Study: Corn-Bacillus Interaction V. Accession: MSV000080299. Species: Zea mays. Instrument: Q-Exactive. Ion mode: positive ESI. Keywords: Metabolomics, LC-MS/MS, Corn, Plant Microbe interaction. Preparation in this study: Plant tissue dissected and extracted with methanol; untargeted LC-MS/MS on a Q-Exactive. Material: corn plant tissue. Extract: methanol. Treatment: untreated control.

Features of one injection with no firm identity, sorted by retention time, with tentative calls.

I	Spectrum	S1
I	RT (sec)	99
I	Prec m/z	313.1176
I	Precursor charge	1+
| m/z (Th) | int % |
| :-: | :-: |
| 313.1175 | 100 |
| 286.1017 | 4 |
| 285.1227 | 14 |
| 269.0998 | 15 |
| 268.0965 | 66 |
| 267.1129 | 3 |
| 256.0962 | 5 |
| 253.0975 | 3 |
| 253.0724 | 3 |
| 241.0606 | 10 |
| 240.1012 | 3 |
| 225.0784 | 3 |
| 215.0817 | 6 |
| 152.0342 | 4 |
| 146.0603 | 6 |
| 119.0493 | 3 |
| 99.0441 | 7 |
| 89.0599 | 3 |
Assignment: Likely metal adduct ion. Estimated probability 0.52.

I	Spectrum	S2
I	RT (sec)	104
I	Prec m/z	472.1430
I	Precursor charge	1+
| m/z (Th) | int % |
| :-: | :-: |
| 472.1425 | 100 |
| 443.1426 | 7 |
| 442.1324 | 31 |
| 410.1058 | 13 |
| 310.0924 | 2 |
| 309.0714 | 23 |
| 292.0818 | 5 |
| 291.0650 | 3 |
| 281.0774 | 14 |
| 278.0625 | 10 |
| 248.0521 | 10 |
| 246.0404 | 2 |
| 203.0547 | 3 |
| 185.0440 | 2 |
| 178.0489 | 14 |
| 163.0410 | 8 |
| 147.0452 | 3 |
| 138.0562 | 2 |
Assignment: Neutral losses: CH2O to 442.1324. No confident formula. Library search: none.

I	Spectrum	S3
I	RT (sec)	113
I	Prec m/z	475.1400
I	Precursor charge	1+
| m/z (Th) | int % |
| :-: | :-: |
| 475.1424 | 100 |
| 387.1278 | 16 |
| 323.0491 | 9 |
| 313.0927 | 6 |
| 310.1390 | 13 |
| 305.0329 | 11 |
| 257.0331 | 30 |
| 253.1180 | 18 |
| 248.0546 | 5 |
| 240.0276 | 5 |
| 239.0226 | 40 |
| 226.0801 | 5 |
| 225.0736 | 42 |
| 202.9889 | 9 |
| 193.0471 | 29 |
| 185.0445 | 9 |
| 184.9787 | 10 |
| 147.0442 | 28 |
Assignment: Tentative composition C18H28NaO13+. Estimated probability 0.65.
Fragment ions: 147.0442 = C9H7O2+; 185.0445 = C8H9O5+; 193.0471 = C8H10NaO4+; 225.0736 = C9H14NaO5+; 313.0927 = C14H17O8+; 475.1424 = C18H28NaO13+ (precursor)

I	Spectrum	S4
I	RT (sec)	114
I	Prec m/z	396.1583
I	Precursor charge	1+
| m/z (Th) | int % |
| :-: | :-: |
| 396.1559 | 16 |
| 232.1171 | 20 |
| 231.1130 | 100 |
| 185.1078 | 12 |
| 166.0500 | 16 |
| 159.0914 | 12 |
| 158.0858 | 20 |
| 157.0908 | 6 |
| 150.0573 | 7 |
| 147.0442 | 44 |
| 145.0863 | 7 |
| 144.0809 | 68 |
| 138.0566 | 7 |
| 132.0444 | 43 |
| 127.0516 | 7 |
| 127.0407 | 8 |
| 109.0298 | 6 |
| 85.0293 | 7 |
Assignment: Fragments with one fitting formula: 159.0914 C10H11N2+, 144.0809 C10H10N+, 85.0293 C4H5O2+. No confident formula. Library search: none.

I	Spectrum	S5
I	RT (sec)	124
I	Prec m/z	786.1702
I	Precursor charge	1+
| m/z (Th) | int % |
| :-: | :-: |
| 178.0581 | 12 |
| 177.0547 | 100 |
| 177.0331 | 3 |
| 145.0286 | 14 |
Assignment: Tentative composition C32H36NO22+. This ion alone may not settle the call. Estimated probability 0.62.
Fragment ions: 145.0286 = C9H5O2+; 177.0547 = C10H9O3+

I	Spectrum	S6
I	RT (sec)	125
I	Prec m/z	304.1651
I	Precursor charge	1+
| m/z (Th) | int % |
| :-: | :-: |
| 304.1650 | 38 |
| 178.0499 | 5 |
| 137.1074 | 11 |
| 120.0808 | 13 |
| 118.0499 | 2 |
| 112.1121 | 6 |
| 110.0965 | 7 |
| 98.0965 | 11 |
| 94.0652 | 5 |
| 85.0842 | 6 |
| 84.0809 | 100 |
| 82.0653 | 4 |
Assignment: Candidate ion formulas, none certain: C16H22N3O3+ 0.72. If right, neutral C16H21N3O3, [M+H]+. Under C16H22N3O3+: fragments: 178.0499 C9H8NO3+, 137.1074 C8H13N2+, 120.0808 C8H10N+, 112.1121 C7H14N+, 110.0965 C7H12N+, 98.0965 C6H12N+, 94.0652 C6H8N+, 84.0809 C5H10N+, 82.0653 C5H8N+. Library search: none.

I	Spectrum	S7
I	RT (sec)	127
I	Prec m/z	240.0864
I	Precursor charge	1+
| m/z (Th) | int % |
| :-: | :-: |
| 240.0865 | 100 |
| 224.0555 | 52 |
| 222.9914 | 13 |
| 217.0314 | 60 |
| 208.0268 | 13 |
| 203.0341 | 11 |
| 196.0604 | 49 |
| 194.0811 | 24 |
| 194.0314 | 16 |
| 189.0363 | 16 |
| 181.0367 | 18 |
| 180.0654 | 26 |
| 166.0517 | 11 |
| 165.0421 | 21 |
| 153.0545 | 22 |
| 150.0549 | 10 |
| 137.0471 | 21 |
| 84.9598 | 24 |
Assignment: C11H14NO5+; most likely C11H13NO5 as [M+H]+. No structure assigned. A better scan would help confirm this. Estimated probability 0.70.
Fragment ions: 137.0471 = C7H7NO2+•; 150.0549 = C8H8NO2+; 153.0545 = C8H9O3+; 165.0421 = C8H7NO3+•; 180.0654 = C9H10NO3+; 181.0367 = C8H7NO4+•; 194.0811 = C10H12NO3+; 196.0604 = C9H10NO4+; 224.0555 = C10H10NO5+; 240.0865 = C11H14NO5+ (precursor)

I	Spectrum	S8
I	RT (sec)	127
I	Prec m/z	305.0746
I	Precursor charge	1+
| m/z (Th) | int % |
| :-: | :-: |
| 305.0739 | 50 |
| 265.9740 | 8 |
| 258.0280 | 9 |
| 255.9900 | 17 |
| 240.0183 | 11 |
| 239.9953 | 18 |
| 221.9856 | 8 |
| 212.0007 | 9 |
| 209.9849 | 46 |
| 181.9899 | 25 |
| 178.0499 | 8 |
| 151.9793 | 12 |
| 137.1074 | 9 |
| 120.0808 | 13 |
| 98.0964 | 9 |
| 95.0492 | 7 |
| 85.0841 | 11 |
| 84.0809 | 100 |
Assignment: Likely iron adduct ion: FeC11H23NO3S+. Estimated probability 0.70.

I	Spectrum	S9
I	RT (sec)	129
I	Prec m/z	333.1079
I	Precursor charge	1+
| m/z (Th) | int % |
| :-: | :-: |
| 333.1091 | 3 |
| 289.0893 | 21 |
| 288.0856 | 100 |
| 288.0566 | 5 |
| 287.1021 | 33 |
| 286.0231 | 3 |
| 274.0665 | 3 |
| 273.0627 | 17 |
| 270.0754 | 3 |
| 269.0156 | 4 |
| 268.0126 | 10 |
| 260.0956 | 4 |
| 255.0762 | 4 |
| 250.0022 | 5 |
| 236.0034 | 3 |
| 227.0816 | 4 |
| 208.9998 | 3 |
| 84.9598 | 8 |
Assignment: C16H17N2O6+; most likely C16H16N2O6 as [M+H]+. No structure assigned. Estimated probability 0.83.
Fragment ions: 227.0816 = C13H11N2O2+; 255.0762 = C14H11N2O3+; 273.0627 = C14H11NO5+•; 287.1021 = C15H15N2O4+; 288.0856 = C15H14NO5+; 333.1091 = C16H17N2O6+ (precursor)

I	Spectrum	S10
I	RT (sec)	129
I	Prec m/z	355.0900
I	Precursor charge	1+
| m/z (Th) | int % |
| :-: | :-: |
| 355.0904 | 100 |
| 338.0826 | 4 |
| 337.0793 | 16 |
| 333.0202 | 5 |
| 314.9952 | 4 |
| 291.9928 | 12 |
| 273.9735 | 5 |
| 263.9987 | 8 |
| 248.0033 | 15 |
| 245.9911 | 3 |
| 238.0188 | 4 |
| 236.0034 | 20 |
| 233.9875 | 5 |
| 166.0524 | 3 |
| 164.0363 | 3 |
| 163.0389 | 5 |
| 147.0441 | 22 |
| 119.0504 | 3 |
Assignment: C16H16N2NaO6+; most likely C16H16N2O6 as [M+Na]+. No structure assigned. This ion alone may not settle the call. Estimated probability 0.77.
Fragment ions: 147.0441 = C9H7O2+; 163.0389 = C9H7O3+; 166.0524 = C11H6N2+•; 236.0034 = C7H5N2NaO6+•; 238.0188 = C7H7N2NaO6+•; 248.0033 = C8H5N2NaO6+•; 337.0793 = C16H14N2NaO5+; 355.0904 = C16H16N2NaO6+ (precursor)

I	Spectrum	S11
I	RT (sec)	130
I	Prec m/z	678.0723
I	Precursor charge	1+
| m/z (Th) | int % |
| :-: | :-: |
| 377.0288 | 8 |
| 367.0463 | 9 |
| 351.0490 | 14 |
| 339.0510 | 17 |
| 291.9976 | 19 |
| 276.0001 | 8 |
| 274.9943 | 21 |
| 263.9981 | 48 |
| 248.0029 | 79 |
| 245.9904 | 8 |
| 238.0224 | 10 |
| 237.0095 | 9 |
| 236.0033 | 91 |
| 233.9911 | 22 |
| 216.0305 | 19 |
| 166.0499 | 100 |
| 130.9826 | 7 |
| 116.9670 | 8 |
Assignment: No confident formula. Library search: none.

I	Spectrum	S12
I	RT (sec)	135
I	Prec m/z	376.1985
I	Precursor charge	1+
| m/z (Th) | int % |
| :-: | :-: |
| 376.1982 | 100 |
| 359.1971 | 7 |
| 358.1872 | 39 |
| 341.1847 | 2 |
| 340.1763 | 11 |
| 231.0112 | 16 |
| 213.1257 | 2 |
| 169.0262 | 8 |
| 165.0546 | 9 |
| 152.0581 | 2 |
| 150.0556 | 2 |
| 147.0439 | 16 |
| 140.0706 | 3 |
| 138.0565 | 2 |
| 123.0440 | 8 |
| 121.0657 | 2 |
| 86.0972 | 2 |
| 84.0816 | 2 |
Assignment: Neutral losses: H2O to 358.1872, 2 H2O to 340.1763. Fragments with one fitting formula: 86.0972 C5H12N+, 84.0816 C5H10N+. No confident formula. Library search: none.

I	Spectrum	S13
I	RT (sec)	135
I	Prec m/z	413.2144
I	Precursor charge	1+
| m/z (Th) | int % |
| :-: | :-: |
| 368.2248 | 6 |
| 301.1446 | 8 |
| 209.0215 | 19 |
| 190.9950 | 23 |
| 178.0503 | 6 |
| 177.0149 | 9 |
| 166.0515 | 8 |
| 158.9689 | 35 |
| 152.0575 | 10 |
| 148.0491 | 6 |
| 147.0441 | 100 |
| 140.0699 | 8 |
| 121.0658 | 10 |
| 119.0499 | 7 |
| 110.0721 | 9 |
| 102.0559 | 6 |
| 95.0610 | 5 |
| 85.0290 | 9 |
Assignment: Fragments with one fitting formula: 95.0610 C5H7N2+, 85.0290 C4H5O2+. No confident formula. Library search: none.

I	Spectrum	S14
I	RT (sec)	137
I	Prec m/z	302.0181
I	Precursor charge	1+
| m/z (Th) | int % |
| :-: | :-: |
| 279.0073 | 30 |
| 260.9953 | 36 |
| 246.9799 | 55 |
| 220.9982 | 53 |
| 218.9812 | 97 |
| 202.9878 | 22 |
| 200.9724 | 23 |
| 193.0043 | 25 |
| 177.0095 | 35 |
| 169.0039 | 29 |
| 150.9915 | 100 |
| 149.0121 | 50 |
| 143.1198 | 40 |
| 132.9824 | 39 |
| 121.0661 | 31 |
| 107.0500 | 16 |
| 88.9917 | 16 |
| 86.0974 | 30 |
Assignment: Fragments with one fitting formula: 86.0974 C5H12N+. Often a marker: 86.0974 (leucine or isoleucine immonium); isomers are possible. No confident formula. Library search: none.

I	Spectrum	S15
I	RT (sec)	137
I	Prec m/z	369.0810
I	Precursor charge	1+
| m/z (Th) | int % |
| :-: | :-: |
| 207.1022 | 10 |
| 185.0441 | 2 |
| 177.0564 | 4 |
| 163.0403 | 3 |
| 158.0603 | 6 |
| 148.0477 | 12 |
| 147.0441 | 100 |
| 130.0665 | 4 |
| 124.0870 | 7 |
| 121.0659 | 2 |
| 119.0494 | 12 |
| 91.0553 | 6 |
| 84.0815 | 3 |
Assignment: [M+H]+ of C16H16O10; probably COC(=O)C(O)(CC(=O)O)C(OC(=O)C=Cc1ccc(O)cc1)C(=O)O or a near isomer. Estimated probability 0.77.
Fragment ions: 119.0494 = C8H7O+; 147.0441 = C9H7O2+; 207.1022 = C12H15O3+
Candidates for C16H16O10 [M+H]+, with the chance of each: COC(=O)C(O)(CC(=O)O)C(OC(=O)C=Cc1ccc(O)cc1)C(=O)O, p=46%; not listed, p=54%

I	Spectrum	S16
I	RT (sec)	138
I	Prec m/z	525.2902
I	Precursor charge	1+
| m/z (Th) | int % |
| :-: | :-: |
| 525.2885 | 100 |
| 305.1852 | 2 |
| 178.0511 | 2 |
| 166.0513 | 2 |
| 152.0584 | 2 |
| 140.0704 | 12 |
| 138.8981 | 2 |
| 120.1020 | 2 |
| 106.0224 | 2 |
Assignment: Tentative composition C22H46NaO12+. This ion alone may not settle the call.

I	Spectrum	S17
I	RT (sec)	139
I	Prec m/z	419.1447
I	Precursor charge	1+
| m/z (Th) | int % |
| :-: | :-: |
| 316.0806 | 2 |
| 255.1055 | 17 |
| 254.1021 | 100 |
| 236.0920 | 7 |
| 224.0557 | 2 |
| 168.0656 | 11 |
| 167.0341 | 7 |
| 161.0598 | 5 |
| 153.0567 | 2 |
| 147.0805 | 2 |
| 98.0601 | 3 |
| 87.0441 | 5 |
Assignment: Candidate ion formulas, none certain: C20H23N2O8+ 0.64. If right, neutral C20H22N2O8, [M+H]+. Under C20H23N2O8+: fragment formulas: 254.1021 C12H16NO5+, 236.0920 C12H14NO4+, 168.0656 C8H10NO3+, 167.0341 C8H7O4+, 161.0598 C10H9O2+, 87.0441 C4H7O2+. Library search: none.

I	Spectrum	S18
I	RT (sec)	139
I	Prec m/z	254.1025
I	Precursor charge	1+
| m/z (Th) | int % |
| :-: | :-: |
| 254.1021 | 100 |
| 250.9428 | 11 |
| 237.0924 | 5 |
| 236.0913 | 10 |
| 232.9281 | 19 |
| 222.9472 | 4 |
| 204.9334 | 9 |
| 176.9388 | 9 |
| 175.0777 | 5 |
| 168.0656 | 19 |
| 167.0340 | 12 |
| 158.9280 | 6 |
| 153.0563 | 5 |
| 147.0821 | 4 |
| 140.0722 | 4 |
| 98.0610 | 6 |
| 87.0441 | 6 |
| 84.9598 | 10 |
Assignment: Tentative composition C12H16NO5+. A better scan would help confirm this.

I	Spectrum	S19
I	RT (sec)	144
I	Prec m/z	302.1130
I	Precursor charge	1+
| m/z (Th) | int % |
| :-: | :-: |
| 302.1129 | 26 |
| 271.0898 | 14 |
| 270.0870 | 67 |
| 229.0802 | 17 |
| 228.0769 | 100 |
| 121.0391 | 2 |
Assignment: Neutral losses: CH4O to 270.0870. Candidate ion formulas, none certain: C15H16N3O4+ 0.29. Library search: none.

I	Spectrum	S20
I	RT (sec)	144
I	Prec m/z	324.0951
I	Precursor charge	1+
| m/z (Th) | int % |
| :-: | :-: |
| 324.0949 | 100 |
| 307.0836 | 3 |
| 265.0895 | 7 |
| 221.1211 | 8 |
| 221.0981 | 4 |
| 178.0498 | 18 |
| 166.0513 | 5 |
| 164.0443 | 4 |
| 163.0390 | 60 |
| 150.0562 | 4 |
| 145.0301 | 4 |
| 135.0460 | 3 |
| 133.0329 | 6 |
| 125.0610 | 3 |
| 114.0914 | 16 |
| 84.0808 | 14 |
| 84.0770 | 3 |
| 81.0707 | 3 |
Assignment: Fragments with one fitting formula: 114.0914 C6H12NO+, 84.0808 C5H10N+. Often a marker: 84.0808 (lysine or pipecolate immonium); isomers are possible. No confident formula. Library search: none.

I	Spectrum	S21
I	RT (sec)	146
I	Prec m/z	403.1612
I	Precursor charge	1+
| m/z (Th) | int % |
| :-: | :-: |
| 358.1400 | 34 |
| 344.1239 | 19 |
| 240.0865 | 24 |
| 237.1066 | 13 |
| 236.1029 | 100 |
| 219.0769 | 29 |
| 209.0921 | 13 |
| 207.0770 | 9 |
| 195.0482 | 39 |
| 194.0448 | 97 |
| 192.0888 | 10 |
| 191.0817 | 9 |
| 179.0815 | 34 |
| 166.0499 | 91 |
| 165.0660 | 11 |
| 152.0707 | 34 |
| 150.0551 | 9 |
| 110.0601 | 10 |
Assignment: Tentative composition C19H23N4O6+. Estimated probability 0.63.
Fragment ions: 110.0601 = C6H8NO+; 150.0551 = C8H8NO2+; 152.0707 = C8H10NO2+; 165.0660 = C8H9N2O2+; 166.0499 = C8H8NO3+; 179.0815 = C9H11N2O2+; 191.0817 = C10H11N2O2+; 192.0888 = C10H12N2O2+•; 194.0448 = C9H8NO4+; 207.0770 = C10H11N2O3+; 209.0921 = C10H13N2O3+; 219.0769 = C11H11N2O3+; 236.1029 = C11H14N3O3+; 240.0865 = C11H14NO5+; 344.1239 = C17H18N3O5+; 358.1400 = C18H20N3O5+

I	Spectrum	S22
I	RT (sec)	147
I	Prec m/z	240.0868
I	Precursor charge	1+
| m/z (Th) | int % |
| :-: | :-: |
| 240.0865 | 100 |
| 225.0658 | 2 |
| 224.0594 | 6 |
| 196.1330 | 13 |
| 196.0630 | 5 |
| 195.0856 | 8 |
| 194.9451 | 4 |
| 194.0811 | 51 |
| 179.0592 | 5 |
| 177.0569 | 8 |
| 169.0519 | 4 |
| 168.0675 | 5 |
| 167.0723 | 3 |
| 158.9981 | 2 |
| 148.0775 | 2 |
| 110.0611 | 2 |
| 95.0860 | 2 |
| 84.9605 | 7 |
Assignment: C11H14NO5+; most likely C11H13NO5 as [M+H]+. No structure assigned.

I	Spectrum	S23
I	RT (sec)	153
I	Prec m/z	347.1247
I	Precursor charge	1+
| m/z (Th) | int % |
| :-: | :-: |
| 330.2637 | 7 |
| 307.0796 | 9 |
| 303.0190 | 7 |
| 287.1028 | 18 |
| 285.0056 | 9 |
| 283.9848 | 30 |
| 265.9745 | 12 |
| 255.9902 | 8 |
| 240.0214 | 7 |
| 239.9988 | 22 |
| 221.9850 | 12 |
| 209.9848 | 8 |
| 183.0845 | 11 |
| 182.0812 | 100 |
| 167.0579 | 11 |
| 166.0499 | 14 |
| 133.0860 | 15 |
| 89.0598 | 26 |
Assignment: C17H19N2O6+; most likely C17H18N2O6 as [M+H]+. No structure assigned. A better scan would help confirm this. Estimated probability 0.76.
Fragment ions: 89.0598 = C4H9O2+; 133.0860 = C6H13O3+; 166.0499 = C8H8NO3+; 167.0579 = C8H9NO3+•; 182.0812 = C9H12NO3+; 287.1028 = C15H15N2O4+

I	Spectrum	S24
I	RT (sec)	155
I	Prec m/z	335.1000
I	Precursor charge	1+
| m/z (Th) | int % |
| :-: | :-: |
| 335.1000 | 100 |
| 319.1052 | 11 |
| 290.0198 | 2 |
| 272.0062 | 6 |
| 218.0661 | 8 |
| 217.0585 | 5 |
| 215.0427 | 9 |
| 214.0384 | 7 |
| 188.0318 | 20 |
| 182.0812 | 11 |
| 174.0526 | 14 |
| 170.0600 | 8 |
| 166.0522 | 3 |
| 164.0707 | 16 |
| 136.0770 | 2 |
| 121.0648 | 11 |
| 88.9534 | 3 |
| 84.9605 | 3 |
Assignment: C17H16N2NaO4+; most likely C17H16N2O4 as [M+Na]+. No structure assigned. This ion alone may not settle the call. Estimated probability 0.74.
Fragment ions: 121.0648 = C8H9O+; 164.0707 = C9H10NO2+; 166.0522 = C11H6N2+•; 170.0600 = C11H8NO+; 174.0526 = C8H9NNaO2+; 182.0812 = C9H12NO3+; 188.0318 = C8H7NNaO3+; 215.0427 = C9H8N2NaO3+; 217.0585 = C9H10N2NaO3+; 218.0661 = C9H11N2NaO3+•; 335.1000 = C17H16N2NaO4+ (precursor)

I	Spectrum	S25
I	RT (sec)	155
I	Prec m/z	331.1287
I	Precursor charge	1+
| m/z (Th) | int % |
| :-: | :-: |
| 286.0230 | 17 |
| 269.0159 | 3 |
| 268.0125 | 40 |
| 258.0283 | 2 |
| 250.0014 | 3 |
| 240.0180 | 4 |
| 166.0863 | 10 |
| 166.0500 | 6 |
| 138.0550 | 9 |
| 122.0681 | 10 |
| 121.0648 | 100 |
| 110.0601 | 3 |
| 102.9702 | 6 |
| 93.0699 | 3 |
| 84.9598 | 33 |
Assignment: Tentative composition C17H19N2O5+. Estimated probability 0.58.
Fragment ions: 121.0648 = C8H9O+; 138.0550 = C7H8NO2+; 166.0500 = C8H8NO3+; 166.0863 = C9H12NO2+
Candidates for C17H18N2O5 [M+H]+, with the chance of each: Miraxanthin-III, O=C(O)C1=CC(=CC=NCCc2ccc(O)cc2)CC(C(=O)O)N1, p=39%; NC(CC1=CC(=NCCc2ccc(O)cc2)C(=O)C=C1O)C(=O)O, p=3%; not listed, p=58%
